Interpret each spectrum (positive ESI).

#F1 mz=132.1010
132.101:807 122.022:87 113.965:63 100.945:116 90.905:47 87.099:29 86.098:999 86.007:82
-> Composition C6H14NO2+; not identified further. This scan alone may not settle the call. Observed at 4.4 min.

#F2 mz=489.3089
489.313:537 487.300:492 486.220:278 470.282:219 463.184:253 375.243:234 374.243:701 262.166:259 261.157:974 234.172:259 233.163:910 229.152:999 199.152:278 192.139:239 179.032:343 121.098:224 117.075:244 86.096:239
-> Small ions: 86.096 C5H12N+. Observed at 4.3 min.

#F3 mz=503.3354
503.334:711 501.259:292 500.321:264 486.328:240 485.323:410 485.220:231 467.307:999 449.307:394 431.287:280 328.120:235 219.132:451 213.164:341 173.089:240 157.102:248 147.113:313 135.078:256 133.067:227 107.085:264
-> Tentative composition C30H47O6+. Much of the strong signal is not assigned to this ion. Observed at 4.3 min.

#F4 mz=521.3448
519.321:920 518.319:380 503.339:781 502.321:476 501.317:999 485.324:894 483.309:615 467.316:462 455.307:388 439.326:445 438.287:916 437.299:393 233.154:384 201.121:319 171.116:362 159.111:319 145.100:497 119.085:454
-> Tentative composition C30H49O7+. Observed at 4.8 min.

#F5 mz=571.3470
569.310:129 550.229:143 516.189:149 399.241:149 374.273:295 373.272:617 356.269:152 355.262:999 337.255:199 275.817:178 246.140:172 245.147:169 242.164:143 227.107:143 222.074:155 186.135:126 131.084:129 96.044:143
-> Tentative composition C30H51O10+. Much of the strong signal is not assigned to this ion. Observed at 4.7 min.

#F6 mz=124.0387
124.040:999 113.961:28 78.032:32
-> Composition C6H6NO2+; not identified further. This scan alone may not settle the call. Observed at 4.3 min.

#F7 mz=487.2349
487.233:21[C24H39O8S+ (precursor)] 485.327:38 471.312:26 453.297:26 390.271:42 389.269:178[C24H37O4+] 372.259:223 371.257:999[C21H39O3S+] 354.248:72 353.247:201[C21H37O2S+] 335.233:50 259.167:22 229.157:22 227.144:22 201.162:24 159.114:29 145.099:24 143.084:23
-> Ion C24H39O8S+, likely [M+H]+ of C24H38O8S; structure open. Likely class: Steroids and steroid derivatives. Observed at 4.7 min.
Chance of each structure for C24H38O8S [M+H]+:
  CC(CCC(=O)O)C1CCC2C3C(OS(=O)(=O)O)CC4CC(=O)CCC4(C)C3CC(O)C12C: 0.32
  CC(CCC(=O)O)C1CCC2C3C(O)CC4CC(=O)CCC4(C)C3CC(OS(=O)(=O)O)C12C (in silico): 0.04
  CC(CCC(=O)O)C1CCC2C3C(O)C=C4CC(OS(=O)(=O)O)CCC4(C)C3CC(O)C12C (in silico): 0.03
  something else: 0.61

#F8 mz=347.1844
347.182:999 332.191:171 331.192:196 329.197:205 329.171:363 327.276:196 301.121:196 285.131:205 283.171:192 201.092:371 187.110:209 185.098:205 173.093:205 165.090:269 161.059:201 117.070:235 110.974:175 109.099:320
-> Tentative composition C20H27O5+. Much of the strong signal is not assigned to this ion. Observed at 4.4 min.

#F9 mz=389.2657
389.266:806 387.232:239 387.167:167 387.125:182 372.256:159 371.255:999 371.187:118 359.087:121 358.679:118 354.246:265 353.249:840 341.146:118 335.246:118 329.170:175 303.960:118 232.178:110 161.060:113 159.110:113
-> Tentative composition C24H37O4+. Observed at 4.4 min.

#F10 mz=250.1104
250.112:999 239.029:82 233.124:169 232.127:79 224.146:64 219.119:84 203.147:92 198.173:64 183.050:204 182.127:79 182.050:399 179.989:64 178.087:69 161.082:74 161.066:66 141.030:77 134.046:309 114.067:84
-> Tentative composition C11H16N5S+. This scan alone may not settle the call. Observed at 4.6 min.

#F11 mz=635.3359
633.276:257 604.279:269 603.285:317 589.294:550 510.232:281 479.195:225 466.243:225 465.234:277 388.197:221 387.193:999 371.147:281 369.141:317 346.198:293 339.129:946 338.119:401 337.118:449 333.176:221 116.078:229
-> Precursor loses C2H6O to 589.294. Observed at 4.5 min.

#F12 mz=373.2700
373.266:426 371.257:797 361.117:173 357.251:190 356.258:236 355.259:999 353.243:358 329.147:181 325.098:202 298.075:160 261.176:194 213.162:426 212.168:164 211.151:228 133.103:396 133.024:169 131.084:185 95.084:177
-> Composition C24H37O3+; not identified further. This scan alone may not settle the call. Much of the strong signal is not assigned to this ion. Observed at 4.6 min.

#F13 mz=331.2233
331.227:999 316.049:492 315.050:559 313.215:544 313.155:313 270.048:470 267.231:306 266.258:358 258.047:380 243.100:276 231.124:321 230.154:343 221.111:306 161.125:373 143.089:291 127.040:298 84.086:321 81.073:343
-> Tentative composition C21H31O3+. This scan alone may not settle the call. Much of the strong signal is not assigned to this ion. Observed at 4.7 min.

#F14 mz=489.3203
472.321:464 471.343:433 471.303:504 469.327:977 453.302:999[C29H41O4+] 443.317:437[C28H43O4+] 435.288:531[C29H39O3+] 371.261:518 229.160:406 213.163:526[C16H21+] 207.136:504[C13H19O2+] 199.148:490[C15H19+] 187.148:437[C14H19+] 161.131:651[C12H17+] 147.114:495 131.085:464[C10H11+] 116.068:433 95.086:424[C7H11+]
-> Tentative composition C29H45O6+. Observed at 4.7 min.

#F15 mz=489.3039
489.302:782[C26H41N4O5+ (precursor)] 487.303:276 487.249:244 487.215:396 471.309:336 374.239:801[C21H32N3O3+] 353.204:230[C18H29N2O5+] 261.163:571[C20H21+] 234.166:309 233.163:782[C14H21N2O+] 229.155:999[C11H21N2O3+] 182.056:244[C7H8N3O3+] 166.074:239 159.120:235 135.116:267[C10H15+] 120.079:428[C8H10N+] 116.069:465[C5H10NO2+] 86.098:483
-> Tentative composition C26H41N4O5+. Observed at 4.3 min.

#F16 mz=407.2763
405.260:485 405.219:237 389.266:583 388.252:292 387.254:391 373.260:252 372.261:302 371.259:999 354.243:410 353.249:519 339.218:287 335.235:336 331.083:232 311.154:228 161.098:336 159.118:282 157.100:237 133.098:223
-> Composition C24H39O5+; not identified further. Observed at 4.4 min.

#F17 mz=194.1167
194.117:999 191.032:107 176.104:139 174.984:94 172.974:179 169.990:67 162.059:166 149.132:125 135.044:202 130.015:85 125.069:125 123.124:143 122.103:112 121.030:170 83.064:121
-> Tentative composition C11H16NO2+. Observed at 4.6 min.

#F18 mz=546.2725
544.317:177 544.282:144 543.358:147 543.321:212 543.286:188 510.340:223 449.312:174 448.302:250[C26H42NO5+] 431.298:158[C23H43O7+] 430.301:544 412.286:999 338.257:136 337.249:207[C24H33O+] 319.241:294 271.061:152 159.115:210[C12H15+] 157.098:218 119.085:163[C9H11+]
-> Tentative composition C26H44NO9S+. Observed at 4.5 min.
Chance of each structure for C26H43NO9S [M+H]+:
  CC(CCC(=O)NCC(=O)O)C1CCC2C3C(OS(=O)(=O)O)CC4CC(O)CCC4(C)C3CC(O)C12C: 0.13
  CC(CCC(=O)NCC(=O)O)C1CCC2C3C(O)CC4CC(OS(=O)(=O)O)CCC4(C)C3CC(O)C12C: 0.08
  Cholane glycine derivative, CC(CCC(=O)NCC(=O)O)C1CCC2C3C(O)CC4CC(O)CCC4(C)C3CC(OS(=O)(=O)O)C12C: 0.04
  something else: 0.75

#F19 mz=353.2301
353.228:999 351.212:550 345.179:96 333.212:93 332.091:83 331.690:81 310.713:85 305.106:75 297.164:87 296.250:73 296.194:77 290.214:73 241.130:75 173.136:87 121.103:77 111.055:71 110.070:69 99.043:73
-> Composition C20H33O5+; not identified further. This scan alone may not settle the call. Observed at 4.7 min.

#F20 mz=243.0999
243.100:714[C15H15O3+ (precursor)] 218.028:60 215.067:52[C13H11O3+] 212.157:67 149.062:54 145.073:63 135.050:74 134.066:60 133.064:681[C9H9O+] 132.832:87 131.053:52 123.042:999[C7H7O2+] 121.066:47[C8H9O+] 120.013:63 116.063:78 107.049:404[C7H7O+] 105.068:79[C8H9+] 86.096:58
-> Ion C15H15O3+, likely [M+H]+ of C15H14O3; structure open. This scan alone may not settle the call. Observed at 4.5 min.
Chance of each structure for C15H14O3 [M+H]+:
  Equol, Oc1ccc(C2COc3cc(O)ccc3C2)cc1: 0.18
  4-(3,4-dihydro-2H-chromen-3-yl)benzene-1,3-diol, Oc1ccc(C2COc3ccccc3C2)c(O)c1: 0.07
  2-(3-hydroxyphenyl)-3,4-dihydro-2H-chromen-7-ol, Oc1cccc(C2CCc3ccc(O)cc3O2)c1: 0.03
  something else: 0.72

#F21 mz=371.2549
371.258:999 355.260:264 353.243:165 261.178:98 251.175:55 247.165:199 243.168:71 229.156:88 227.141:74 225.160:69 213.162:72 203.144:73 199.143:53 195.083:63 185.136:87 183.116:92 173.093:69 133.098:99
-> Composition C24H35O3+; not identified further. This scan alone may not settle the call. Observed at 4.6 min.

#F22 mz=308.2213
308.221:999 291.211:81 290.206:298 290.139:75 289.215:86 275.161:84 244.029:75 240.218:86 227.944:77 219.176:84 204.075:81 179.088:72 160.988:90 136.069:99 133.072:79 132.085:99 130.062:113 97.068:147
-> Tentative composition C18H30NO3+. Observed at 4.3 min.

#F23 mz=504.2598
502.315:171 502.288:232 469.334:204 468.330:158 429.268:357 424.300:533[C24H42NO5+] 411.249:469 406.295:484[C24H40NO4+] 387.209:176 372.268:242 371.257:999[C21H39O3S+] 353.253:344[C17H37O7+] 335.235:186[C21H35OS+] 245.152:184[C16H21O2+] 185.129:201 149.130:194[C11H17+] 145.100:199[C11H13+] 135.117:245[C10H15+]
-> Tentative composition C24H42NO8S+. Likely class: Steroids and steroid derivatives. Observed at 4.8 min.

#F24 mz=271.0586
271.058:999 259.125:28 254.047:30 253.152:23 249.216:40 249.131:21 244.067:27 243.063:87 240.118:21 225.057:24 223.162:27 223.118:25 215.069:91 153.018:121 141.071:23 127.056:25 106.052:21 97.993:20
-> Composition C15H11O5+; not identified further. Observed at 4.5 min.

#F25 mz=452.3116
452.311:999[C24H42N3O5+ (precursor)] 450.289:73 438.162:26 415.326:33 407.299:31 406.303:63[C23H40N3O3+] 359.246:28 261.229:26 257.163:28 231.047:39 187.144:29[C9H19N2O2+] 177.052:27 163.109:28 159.117:40[C12H15+] 156.077:119 144.101:138[C7H14NO2+] 119.086:30[C9H11+] 110.072:46
-> Tentative composition C24H42N3O5+. This scan alone may not settle the call. Observed at 4.5 min.

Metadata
Organism or sample type: Mus musculus
Mass spectrometer: maXis
Preparation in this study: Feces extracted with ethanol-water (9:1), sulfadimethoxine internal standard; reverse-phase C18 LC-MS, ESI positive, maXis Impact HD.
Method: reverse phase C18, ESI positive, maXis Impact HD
Antibiotics: none
Strain: C57Bl/6
Genotype: Iga knockout
Extract: ethanol-water (9:1)
Treatment: normal chow diet
Material: feces
Time: 2 months
Health: no IgA
Project: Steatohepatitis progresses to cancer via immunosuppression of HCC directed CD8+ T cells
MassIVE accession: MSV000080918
